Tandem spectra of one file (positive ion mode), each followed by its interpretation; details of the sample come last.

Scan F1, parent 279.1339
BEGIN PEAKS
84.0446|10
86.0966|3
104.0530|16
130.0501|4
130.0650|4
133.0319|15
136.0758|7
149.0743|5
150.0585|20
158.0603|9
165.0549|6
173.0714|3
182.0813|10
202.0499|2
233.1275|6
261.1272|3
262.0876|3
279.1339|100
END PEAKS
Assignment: The ion is C14H19N2O4+. A better scan would help confirm this. Elutes at 31 s.

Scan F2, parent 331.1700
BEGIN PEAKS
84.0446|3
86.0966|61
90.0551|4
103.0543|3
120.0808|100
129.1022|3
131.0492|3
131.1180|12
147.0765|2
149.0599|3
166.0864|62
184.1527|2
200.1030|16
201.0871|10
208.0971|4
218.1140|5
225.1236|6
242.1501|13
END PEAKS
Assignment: The ion at 166.0864 would be the monomer if this is a proton-bound dimer. By mass alone: 166.0864 C9H12NO2+, 131.1180 C6H15N2O+, 120.0808 C8H10N+, 86.0966 C5H12N+. Commonly read as 120.0808 (phenylalanine immonium), 86.0966 (leucine or isoleucine immonium), though other structures fit. Elutes at 33 s.

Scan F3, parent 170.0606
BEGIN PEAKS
115.0544|11 C9H7+ loss of C2HNO
124.0759|3
142.0654|17 C10H8N+ loss of CO
152.0710|3
160.0759|1
170.0604|100 precursor
END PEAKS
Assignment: Tentative composition C11H8NO+. Estimated probability 0.83. Elutes at 62 s.
Structure candidates for C11H9NO2 [M+H-H2O]+, most likely first: Indoleacrylic acid, O=C(O)C=Cc1c[nH]c2ccccc12 0.30; something else 0.70

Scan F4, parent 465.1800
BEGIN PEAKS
86.0966|4 C5H12N+
110.0715|23 C5H8N3+
116.0708|3
118.0654|3
144.0809|4 C10H10N+
146.0602|24 C9H8NO+
156.0771|3
159.0921|3
188.0709|100 C11H10NO2+
205.0976|24 C11H13N2O2+
235.1193|8 C11H15N4O2+
251.1503|2
253.1298|4 C11H17N4O3+
332.2088|2
350.2195|9
END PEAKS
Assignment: Tentative composition C21H29N4O6S+. Estimated probability 0.61. Elutes at 63 s.
Structure candidates for C21H28N4O6S [M+H]+, most likely first: CSCCC(NC(=O)C(N)CCC(=O)O)C(=O)NC(Cc1c[nH]c2ccccc12)C(=O)O 0.15; CSCCC(N)C(=O)NC(CCC(=O)O)C(=O)NC(Cc1c[nH]c2ccccc12)C(=O)O 0.10; something else 0.75

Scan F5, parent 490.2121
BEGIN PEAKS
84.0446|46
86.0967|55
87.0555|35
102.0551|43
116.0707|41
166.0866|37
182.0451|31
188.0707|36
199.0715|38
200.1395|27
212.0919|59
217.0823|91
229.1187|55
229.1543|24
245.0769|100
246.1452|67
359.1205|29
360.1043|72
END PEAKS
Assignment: By mass alone: 166.0866 C9H12NO2+, 116.0707 C5H10NO2+, 102.0551 C4H8NO2+, 87.0555 C3H7N2O+, 86.0967 C5H12N+, 84.0446 C4H6NO+. Commonly read as 86.0967 (leucine or isoleucine immonium), 84.0446 (glutamate or glutamine fragment), though other structures fit. Elutes at 69 s.

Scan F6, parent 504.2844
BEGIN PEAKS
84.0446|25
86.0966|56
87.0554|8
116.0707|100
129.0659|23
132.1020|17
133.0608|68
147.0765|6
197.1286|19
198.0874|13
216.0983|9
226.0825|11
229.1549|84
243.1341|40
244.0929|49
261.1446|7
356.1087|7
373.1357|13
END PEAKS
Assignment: By mass alone: 147.0765 C5H11N2O3+, 132.1020 C6H14NO2+, 129.0659 C5H9N2O2+, 116.0707 C5H10NO2+, 87.0554 C3H7N2O+, 86.0966 C5H12N+, 84.0446 C4H6NO+. Commonly read as 86.0966 (leucine or isoleucine immonium), 84.0446 (glutamate or glutamine fragment), though other structures fit. Elutes at 76 s.

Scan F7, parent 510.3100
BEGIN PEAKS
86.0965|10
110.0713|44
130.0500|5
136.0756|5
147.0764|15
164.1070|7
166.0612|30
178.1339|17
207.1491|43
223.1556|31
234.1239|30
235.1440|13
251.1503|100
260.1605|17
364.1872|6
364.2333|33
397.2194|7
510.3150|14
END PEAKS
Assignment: By mass alone: 164.1070 C10H14NO+, 147.0764 C5H11N2O3+, 136.0756 C8H10NO+, 130.0500 C5H8NO3+, 110.0713 C5H8N3+, 86.0965 C5H12N+. Commonly read as 110.0713 (histidine immonium), though other structures fit. Elutes at 88 s.

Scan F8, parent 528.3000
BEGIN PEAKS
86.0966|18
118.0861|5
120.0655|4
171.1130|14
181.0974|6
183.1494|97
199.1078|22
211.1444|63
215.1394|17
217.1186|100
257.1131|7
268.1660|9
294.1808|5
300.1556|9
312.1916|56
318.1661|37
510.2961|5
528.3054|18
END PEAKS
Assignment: By mass alone: 171.1130 C8H15N2O2+, 86.0966 C5H12N+. Commonly read as 86.0966 (leucine or isoleucine immonium), though other structures fit. Elutes at 90 s.

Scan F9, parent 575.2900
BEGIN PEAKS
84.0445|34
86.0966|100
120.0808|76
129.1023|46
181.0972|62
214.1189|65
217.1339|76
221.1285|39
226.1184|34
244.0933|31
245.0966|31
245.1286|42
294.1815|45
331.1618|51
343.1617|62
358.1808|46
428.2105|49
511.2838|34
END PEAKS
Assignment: Ranked ion formulas (unconfirmed): C29H43N4O6S+ 0.12. By mass alone: 129.1023 C6H13N2O+, 120.0808 C8H10N+, 86.0966 C5H12N+, 84.0445 C4H6NO+. Commonly read as 120.0808 (phenylalanine immonium), 86.0966 (leucine or isoleucine immonium), 84.0445 (glutamate or glutamine fragment), though other structures fit. Elutes at 90 s.

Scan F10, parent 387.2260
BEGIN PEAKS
84.0447|3
84.0810|5 C5H10N+
86.0965|17 C5H12N+
87.0552|3
116.0705|3
129.1020|4 C6H13N2O+
131.0815|11 C5H11N2O2+
132.1021|3
143.1180|4 C7H15N2O+
159.0763|4 C6H11N2O3+
183.1131|3
183.1491|5 C10H19N2O+
187.1077|3
217.1187|21 C9H17N2O4+ loss of C8H14N2O2
229.1549|100 C11H21N2O3+ loss of C6H10N2O3
243.1338|3
END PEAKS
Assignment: Ion C17H31N4O6+, likely [M+H]+ of C17H30N4O6; structure open. Estimated probability 0.83. Elutes at 94 s.

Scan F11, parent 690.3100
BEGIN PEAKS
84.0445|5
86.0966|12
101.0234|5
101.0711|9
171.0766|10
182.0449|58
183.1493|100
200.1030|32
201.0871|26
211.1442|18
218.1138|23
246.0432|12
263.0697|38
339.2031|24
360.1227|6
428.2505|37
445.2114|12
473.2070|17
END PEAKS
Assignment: By mass alone: 171.0766 C7H11N2O3+, 101.0711 C4H9N2O+, 86.0966 C5H12N+, 84.0445 C4H6NO+. Elutes at 98 s.

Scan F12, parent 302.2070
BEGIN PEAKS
84.0446|3
86.0966|81 C5H12N+
102.0551|4
112.0758|21 C6H10NO+ loss of C8H18N2O3
118.0863|3
128.1070|5 C7H14NO+ loss of C7H14N2O3
129.0659|5 C5H9N2O2+ loss of C9H19NO2
129.1022|3
157.1337|100 C8H17N2O+ loss of C6H11NO3
185.1286|24 C9H17N2O2+ loss of C5H11NO2
231.1703|2
302.2075|8 precursor
END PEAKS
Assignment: Tentatively Ala-Ile-Val, CCC(C)C(NC(=O)C(C)N)C(=O)NC(C(=O)O)C(C)C or a related isomer (C14H27N3O4, [M+H]+). Estimated probability 0.57. Elutes at 102 s.
Structure candidates for C14H27N3O4 [M+H]+, most likely first: Ala-Ile-Val, CCC(C)C(NC(=O)C(C)N)C(=O)NC(C(=O)O)C(C)C 0.57; Ala-Leu-Val, CC(C)CC(NC(=O)C(C)N)C(=O)NC(C(=O)O)C(C)C 0.06; something else 0.37

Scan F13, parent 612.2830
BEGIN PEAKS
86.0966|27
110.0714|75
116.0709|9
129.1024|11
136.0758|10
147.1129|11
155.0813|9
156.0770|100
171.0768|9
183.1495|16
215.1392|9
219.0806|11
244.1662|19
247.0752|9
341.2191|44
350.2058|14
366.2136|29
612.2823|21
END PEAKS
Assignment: By mass alone: 171.0768 C7H11N2O3+, 156.0770 C6H10N3O2+, 155.0813 C7H11N2O2+, 147.1129 C6H15N2O2+, 136.0758 C8H10NO+, 129.1024 C6H13N2O+, 116.0709 C5H10NO2+, 110.0714 C5H8N3+, 86.0966 C5H12N+. Commonly read as 110.0714 (histidine immonium), 86.0966 (leucine or isoleucine immonium), though other structures fit. Elutes at 103 s.

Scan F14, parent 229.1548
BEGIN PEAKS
82.0653|2
84.0809|3
86.0966|12 C5H12N+ loss of C6H9NO3
108.0445|2
116.0707|15 C5H10NO2+ loss of C6H11NO
125.0710|13 C6H9N2O+ loss of C5H12O2
129.1024|4
153.1024|5 C8H13N2O+ loss of C3H8O2
181.0973|100 C9H13N2O2+ loss of C2H8O
183.1493|10 C10H19N2O+ loss of CH2O2
186.0585|7
212.0378|37
229.1548|99 precursor
END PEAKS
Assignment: Ion C11H21N2O3+, likely [M+H]+ of C11H20N2O3; structure open. Class: Carboxylic acids and derivatives. Estimated probability 0.85. Elutes at 105 s.

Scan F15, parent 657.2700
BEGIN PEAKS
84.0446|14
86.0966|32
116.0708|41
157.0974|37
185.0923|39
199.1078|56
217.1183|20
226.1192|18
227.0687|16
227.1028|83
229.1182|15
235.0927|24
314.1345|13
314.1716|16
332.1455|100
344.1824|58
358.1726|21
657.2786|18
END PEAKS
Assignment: By mass alone: 157.0974 C7H13N2O2+, 116.0708 C5H10NO2+, 86.0966 C5H12N+, 84.0446 C4H6NO+. Commonly read as 86.0966 (leucine or isoleucine immonium), though other structures fit. Elutes at 108 s.

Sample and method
Sample origin: Bacillus cereus
Mass spectrometer: Q Exactive
Preparation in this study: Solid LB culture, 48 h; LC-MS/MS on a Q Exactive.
Sample metadata: strain: AH187; genotype: cesD mutant; time: 48 h; medium: LB agar
Data set: Baccereus
